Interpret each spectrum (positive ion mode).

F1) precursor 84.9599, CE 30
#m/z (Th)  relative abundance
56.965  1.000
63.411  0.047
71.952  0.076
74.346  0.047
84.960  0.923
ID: Reads as inorganic or metal-containing ion. This scan alone may not settle the call. Eluted at 10.2 min.

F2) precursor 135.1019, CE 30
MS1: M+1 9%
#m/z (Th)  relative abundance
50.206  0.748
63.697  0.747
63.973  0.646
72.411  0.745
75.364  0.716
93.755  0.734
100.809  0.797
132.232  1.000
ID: The ion is C6H15O3+. This scan alone may not settle the call. Much of the strong signal is not assigned to this ion. Eluted at 10.4 min.

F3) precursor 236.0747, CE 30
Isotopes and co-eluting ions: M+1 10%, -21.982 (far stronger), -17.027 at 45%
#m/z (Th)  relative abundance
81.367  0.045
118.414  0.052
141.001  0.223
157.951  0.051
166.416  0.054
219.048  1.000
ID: Best ion formula, uncertain: C12H14NO2S+. Eluted at 10.3 min.
Peak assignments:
m/z 219.048 C12H11O2S+ (loss of NH3)
m/z 141.001 C6H5O2S+ (loss of C6H9N)

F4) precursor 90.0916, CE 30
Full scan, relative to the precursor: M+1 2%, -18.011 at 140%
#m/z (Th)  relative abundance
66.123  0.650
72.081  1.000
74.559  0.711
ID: The ion is C4H12NO+. This scan alone may not settle the call. Eluted at 10.3 min.

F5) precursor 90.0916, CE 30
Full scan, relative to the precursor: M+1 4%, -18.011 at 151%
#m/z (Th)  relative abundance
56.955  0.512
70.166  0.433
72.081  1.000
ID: Ion C4H12NO+, likely [M+H]+ of C4H11NO; structure open. This scan alone may not settle the call. Eluted at 10.3 min.
Peak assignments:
m/z 72.081 C4H10N+ (loss of H2O)
Chance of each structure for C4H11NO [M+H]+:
19% Dimethylethanolamine, CN(C)CCO
4% 2-(ethylamino)ethanol, CCNCCO
3% N-methylpropan-1-amine oxide, CCC[NH+](C)[O-]
74% not listed

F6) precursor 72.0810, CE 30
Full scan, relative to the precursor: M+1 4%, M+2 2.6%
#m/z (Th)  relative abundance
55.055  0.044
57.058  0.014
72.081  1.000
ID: The ion is C4H10N+. Eluted at 10.3 min.
Peak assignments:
m/z 72.081 C4H10N+ (precursor)
m/z 55.055 C4H7+ (loss of NH3)

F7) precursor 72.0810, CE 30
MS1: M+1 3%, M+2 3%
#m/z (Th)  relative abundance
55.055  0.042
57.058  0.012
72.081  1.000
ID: The ion is C4H10N+. Eluted at 10.4 min.
Peak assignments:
m/z 72.081 C4H10N+ (precursor)
m/z 55.055 C4H7+ (loss of NH3)

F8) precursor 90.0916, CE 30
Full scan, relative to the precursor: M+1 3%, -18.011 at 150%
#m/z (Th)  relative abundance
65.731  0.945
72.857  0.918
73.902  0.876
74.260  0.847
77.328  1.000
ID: The ion is C4H12NO+. This scan alone may not settle the call. Much of the strong signal is not assigned to this ion. Eluted at 10.2 min.

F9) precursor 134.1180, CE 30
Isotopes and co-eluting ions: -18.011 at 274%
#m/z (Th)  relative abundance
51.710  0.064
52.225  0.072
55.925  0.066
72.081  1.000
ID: Ion C6H16NO2+, likely [M+H]+ of C6H15NO2; structure open. Eluted at 10.2 min.
Peak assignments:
m/z 72.081 C4H10N+ (loss of C2H6O2)

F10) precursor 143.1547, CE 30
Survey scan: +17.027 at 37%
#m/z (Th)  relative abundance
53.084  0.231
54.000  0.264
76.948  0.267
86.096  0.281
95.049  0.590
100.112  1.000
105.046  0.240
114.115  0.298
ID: Best ion formula, uncertain: C8H19N2+. Much of the strong signal is not assigned to this ion. Eluted at 10.2 min.

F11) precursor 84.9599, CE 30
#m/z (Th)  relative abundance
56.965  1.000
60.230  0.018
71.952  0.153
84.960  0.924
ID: Reads as inorganic or metal-containing ion. This scan alone may not settle the call. Eluted at 10.4 min.

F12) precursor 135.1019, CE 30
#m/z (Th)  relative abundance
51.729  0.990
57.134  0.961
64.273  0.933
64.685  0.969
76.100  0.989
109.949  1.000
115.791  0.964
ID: Best ion formula, uncertain: C6H15O3+. This scan alone may not settle the call. Much of the strong signal is not assigned to this ion. Eluted at 10.3 min.

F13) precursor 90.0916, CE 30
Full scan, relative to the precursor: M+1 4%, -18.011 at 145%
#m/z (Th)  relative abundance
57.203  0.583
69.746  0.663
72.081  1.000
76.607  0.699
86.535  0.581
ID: The ion is C4H12NO+. This scan alone may not settle the call. Much of the strong signal is not assigned to this ion. Eluted at 10.4 min.

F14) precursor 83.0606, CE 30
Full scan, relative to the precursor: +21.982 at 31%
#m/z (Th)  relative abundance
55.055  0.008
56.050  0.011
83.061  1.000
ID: Ion C4H7N2+, likely [M+H]+ of C4H6N2; structure open. Eluted at 10.2 min.
Peak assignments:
m/z 83.061 C4H7N2+ (precursor)
m/z 56.050 C3H6N+ (loss of HCN)
Chance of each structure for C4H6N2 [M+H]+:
35% Fomepizole, Cc1cn[nH]c1
5% 4-methylimidazole, Cc1cnc[nH]1
4% N-methylpyrazole, Cn1cccn1
3% 5-methyl-1H-pyrazole, Cc1ccn[nH]1
3% 1-Methylimidazole, Cn1ccnc1
50% not listed

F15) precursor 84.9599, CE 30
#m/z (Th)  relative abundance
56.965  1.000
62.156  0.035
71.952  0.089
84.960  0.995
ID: Reads as inorganic or metal-containing ion. This scan alone may not settle the call. Eluted at 10.3 min.

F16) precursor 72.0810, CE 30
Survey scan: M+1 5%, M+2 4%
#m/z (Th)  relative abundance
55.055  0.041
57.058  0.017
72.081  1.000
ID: Ion C4H10N+, likely [M+H]+ of C4H9N; structure open. Eluted at 10.3 min.
Peak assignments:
m/z 72.081 C4H10N+ (precursor)
m/z 55.055 C4H7+ (loss of NH3)
Chance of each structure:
25% Pyrrolidine, C1CCNC1 as [M+H]+
5% 1-amino-2-methylpropan-2-ol, CC(C)(O)CN as [M+H-H2O]+
70% not listed

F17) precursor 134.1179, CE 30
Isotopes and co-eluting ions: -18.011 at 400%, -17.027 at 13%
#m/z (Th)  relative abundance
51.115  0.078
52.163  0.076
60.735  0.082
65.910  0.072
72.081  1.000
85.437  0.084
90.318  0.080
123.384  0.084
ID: Ion C6H16NO2+, likely [M+H]+ of C6H15NO2; structure open. This scan alone may not settle the call. Eluted at 10.3 min.
Peak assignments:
m/z 72.081 C4H10N+ (loss of C2H6O2)
Chance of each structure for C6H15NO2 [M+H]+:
22% 2-(2-(Dimethylamino)ethoxy)ethanol, CN(C)CCOCCO
4% 2-(3-amino-2-methylpropoxy)ethanol, CC(CN)COCCO
74% not listed

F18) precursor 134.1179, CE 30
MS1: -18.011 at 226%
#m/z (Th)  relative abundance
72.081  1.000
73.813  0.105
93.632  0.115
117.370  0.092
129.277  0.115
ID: Ion C6H16NO2+, likely [M+H]+ of C6H15NO2; structure open. This scan alone may not settle the call. Eluted at 10.4 min.
Peak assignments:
m/z 72.081 C4H10N+ (loss of C2H6O2)
Chance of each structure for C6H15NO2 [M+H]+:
22% 2-(2-(Dimethylamino)ethoxy)ethanol, CN(C)CCOCCO
4% 2-(3-amino-2-methylpropoxy)ethanol, CC(CN)COCCO
74% not listed

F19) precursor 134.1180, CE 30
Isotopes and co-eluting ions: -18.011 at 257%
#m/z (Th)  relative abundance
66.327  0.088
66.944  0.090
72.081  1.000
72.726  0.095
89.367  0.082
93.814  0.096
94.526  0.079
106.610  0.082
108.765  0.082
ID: Ion C6H16NO2+, likely [M+H]+ of C6H15NO2; structure open. This scan alone may not settle the call. Eluted at 10.3 min.
Peak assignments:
m/z 72.081 C4H10N+ (loss of C2H6O2)

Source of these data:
Species: Homo sapiens
MS platform: Thermo Q Exactive Plus Orbitrap
This injection: method: HILIC, positive mode; material: jejunum lumen supernatant; time: time point 17; factor: Time point 17
Data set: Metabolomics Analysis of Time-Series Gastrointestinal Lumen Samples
